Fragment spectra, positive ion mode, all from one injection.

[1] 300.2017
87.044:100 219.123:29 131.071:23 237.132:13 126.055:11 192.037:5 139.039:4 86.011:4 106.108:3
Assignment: [M+NH4]+ of C12H26O7; best candidate, uncertain: Hexaethylene glycol, OCCOCCOCCOCCOCCOCCO. Confidence 0.60. Eluted at 0.6 min.
Chance of each structure for C12H26O7 [M+NH4]+: Hexaethylene glycol, OCCOCCOCCOCCOCCOCCO: 60%; none of these: 40%
Assigned peaks: 87.044: C4H7O2+; 131.071: C6H11O3+ loss of C6H19NO4; 139.039: C7H7O3+ loss of C5H23NO4; 219.123: C10H19O5+ loss of C2H11NO2; 237.132: C10H21O6+ loss of C2H9NO

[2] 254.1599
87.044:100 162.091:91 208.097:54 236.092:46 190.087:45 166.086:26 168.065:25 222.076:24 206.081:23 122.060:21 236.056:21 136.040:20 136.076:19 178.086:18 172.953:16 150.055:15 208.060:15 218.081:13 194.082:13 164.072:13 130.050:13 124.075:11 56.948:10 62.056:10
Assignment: The ion is C10H24NO6+. Eluted at 0.6 min.

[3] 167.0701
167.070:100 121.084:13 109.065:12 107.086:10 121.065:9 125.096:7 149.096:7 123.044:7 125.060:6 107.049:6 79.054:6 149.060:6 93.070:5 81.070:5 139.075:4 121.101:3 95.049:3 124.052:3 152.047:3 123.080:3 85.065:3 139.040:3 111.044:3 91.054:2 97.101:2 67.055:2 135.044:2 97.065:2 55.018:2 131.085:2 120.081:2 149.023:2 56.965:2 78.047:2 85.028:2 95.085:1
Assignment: Neutral losses: H2O to 149.060, C2H2O to 125.060, CH2O2 to 121.065, C2H4O2 to 107.049. Fragments with one fitting formula: 139.075 C8H11O2+, 125.060 C7H9O2+, 123.080 C8H11O+, 123.044 C7H7O2+, 121.065 C8H9O+, 111.044 C6H7O2+, 109.065 C7H9O+, 107.086 C8H11+, 107.049 C7H7O+, 97.065 C6H9O+, 95.085 C7H11+, 95.049 C6H7O+, 93.070 C7H9+, 91.054 C7H7+, 85.065 C5H9O+, 85.028 C4H5O2+, 81.070 C6H9+, 79.054 C6H7+, 67.055 C5H7+. Possible markers: 91.054 (benzyl or tropylium). Formula: undetermined. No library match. Eluted at 0.5 min.

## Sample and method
Organism or sample type: Homo sapiens
Mass spectrometer: Q Exactive
Study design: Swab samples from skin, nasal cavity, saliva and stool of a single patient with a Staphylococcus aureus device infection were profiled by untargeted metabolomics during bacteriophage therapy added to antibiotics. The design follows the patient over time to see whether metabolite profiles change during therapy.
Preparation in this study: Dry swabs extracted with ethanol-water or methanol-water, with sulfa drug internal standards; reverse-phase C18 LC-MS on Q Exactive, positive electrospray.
Clinical group: Staphylococcus aureus device infection
Extract: ethanol-water (1:1)
Treatment: bacteriophage therapy with antibiotics
Material: nasal cavity swab
Method: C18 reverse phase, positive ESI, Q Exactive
Time: day 26
Dataset: Bacteriophage
Tags: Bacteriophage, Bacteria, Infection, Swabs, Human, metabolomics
